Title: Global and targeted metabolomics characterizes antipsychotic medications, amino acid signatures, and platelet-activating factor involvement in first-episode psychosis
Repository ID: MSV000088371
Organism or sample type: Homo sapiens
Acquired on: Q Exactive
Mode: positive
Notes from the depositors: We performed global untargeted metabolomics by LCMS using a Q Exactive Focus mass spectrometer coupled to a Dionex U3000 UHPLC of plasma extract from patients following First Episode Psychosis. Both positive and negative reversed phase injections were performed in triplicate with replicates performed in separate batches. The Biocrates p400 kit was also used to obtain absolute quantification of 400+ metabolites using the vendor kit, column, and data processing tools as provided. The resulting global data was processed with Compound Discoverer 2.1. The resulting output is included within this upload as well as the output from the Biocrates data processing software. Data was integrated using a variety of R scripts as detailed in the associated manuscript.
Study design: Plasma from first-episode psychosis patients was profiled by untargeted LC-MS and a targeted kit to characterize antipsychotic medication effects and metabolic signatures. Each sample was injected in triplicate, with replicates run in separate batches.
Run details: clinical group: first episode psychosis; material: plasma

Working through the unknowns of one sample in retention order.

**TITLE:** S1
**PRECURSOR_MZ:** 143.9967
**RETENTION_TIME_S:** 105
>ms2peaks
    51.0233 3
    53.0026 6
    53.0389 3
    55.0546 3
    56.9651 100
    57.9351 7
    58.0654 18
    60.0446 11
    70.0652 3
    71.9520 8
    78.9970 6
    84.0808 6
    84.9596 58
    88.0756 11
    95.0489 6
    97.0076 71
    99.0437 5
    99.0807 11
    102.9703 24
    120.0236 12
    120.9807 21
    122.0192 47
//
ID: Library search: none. No formula scored well.

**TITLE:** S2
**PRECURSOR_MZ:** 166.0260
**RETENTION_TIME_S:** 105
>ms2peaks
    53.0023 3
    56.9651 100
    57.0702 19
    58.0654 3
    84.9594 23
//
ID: Ion formula probably C6H9KNO2+. Another ion of the same compound would help confirm this. Much of the strong signal is not assigned to this ion.

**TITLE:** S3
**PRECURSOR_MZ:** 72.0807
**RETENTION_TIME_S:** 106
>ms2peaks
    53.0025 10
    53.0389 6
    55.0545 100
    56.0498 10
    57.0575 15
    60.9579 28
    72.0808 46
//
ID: C4H10N+; most likely C4H9N as [M+H]+. No structure assigned.
Assigned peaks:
- 72.0808 C4H10N+ (precursor)
- 56.0498 C3H6N+ (loss of CH4)
- 55.0545 C4H7+ (loss of NH3)
Possible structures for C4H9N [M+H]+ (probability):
- Pyrrolidine, C1CCNC1 (0.12)
- 2,3-dimethylaziridine, CC1NC1C (0.04)
- 2,2-dimethylaziridine, CC1(C)CN1 (0.04)
- butan-2-imine, CCC(C)=N (0.03)
- other (0.77)

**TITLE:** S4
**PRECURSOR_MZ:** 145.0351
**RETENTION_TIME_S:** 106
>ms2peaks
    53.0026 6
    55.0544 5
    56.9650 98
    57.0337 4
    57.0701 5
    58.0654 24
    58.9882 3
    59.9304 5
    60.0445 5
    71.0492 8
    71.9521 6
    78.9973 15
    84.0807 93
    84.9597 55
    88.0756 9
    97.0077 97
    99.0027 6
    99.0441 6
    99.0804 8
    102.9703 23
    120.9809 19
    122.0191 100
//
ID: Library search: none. No formula scored well. By mass alone: 99.0441 C5H7O2+, 71.0492 C4H7O+.

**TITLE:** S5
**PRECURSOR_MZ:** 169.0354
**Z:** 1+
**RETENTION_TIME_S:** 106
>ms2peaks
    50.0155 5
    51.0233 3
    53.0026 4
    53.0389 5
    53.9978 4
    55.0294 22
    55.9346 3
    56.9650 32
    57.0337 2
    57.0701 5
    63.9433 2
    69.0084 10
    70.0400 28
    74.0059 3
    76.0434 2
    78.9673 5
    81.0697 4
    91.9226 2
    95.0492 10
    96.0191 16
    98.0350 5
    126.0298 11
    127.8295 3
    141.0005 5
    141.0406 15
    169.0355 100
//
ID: [M+H]+ of C5H4N4O3, probably Uric acid, O=c1[nH]c(=O)c2[nH]c(O)nc2[nH]1.
Assigned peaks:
- 169.0355 C5H5N4O3+ (precursor)
- 141.0406 C4H5N4O2+ (loss of CO)
- 126.0298 C4H4N3O2+ (loss of HNCO)
- 98.0350 C3H4N3O+ (loss of C2HNO2)
- 96.0191 C3H2N3O+ (loss of C2H3NO2)
- 69.0084 C2HN2O+ (loss of C3H4N2O2)
- 55.0294 C2H3N2+ (loss of C3H2N2O3)
- 53.9978 C2NO+ (loss of C3H5N3O2)
- 53.0026 C3HO+ (loss of C2H4N4O2)
Possible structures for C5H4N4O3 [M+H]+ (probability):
- Uric acid, O=c1[nH]c(=O)c2[nH]c(O)nc2[nH]1 (0.84)
- other (0.16)

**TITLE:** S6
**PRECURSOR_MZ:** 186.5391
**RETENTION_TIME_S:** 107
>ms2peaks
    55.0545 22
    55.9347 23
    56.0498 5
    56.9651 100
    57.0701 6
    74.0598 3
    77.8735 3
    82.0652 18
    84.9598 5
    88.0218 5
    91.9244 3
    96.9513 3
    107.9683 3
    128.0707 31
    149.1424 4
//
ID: Likely inorganic or metal-containing ion. This scan alone may not settle the call.

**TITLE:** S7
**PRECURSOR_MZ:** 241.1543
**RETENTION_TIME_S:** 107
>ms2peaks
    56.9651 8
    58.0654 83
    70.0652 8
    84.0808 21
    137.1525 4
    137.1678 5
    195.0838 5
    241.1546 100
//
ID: Ion formula probably C12H21N2O3+.
Assigned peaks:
- 241.1546 C12H21N2O3+ (precursor)
- 84.0808 C5H10N+ (loss of C7H11NO3)
- 70.0652 C4H8N+ (loss of C8H13NO3)
- 58.0654 C3H8N+ (loss of C9H13NO3)

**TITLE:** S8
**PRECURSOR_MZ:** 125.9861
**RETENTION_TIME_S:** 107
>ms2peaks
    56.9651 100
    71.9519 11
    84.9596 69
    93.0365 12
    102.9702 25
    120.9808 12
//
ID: Likely inorganic or metal-containing ion.
